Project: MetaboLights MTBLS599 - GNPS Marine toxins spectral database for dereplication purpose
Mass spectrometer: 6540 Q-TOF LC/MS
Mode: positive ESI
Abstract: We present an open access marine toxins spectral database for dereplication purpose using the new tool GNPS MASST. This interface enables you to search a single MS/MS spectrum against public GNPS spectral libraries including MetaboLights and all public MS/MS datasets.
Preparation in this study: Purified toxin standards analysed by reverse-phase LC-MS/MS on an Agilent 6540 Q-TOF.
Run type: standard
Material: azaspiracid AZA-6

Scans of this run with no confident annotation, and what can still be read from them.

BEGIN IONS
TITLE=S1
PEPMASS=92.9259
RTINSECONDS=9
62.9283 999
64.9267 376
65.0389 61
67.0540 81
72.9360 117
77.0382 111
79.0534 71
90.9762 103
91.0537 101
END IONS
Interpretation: Likely inorganic or metal-containing ion.

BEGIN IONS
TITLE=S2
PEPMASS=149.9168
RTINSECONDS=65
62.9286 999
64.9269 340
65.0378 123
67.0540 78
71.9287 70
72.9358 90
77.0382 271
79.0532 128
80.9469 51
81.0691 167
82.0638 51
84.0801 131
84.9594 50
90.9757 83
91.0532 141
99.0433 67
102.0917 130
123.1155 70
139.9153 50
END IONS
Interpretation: Likely inorganic or metal-containing ion.

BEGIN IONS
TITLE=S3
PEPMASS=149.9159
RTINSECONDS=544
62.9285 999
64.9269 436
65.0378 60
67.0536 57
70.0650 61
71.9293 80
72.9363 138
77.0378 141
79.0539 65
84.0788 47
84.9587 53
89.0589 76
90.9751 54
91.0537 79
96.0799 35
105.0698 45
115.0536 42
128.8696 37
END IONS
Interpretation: Likely inorganic or metal-containing ion.

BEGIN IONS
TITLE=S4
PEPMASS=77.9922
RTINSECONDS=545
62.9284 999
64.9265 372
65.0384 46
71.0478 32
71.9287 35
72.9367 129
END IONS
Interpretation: Likely inorganic or metal-containing ion.

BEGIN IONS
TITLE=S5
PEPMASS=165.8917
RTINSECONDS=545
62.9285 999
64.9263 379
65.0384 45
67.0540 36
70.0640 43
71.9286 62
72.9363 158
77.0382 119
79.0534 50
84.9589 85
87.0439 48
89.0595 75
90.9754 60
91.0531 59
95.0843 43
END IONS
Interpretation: Likely inorganic or metal-containing ion.

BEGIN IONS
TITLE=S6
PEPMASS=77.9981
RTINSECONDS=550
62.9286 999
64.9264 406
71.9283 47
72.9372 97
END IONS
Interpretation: Likely inorganic or metal-containing ion.

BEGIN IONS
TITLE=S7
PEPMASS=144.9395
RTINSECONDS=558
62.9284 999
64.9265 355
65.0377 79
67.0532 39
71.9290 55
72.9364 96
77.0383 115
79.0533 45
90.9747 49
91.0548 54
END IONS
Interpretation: Likely inorganic or metal-containing ion.

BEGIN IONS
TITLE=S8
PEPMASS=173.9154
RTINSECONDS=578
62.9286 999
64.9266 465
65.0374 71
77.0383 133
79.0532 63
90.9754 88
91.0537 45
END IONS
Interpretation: Likely inorganic or metal-containing ion.
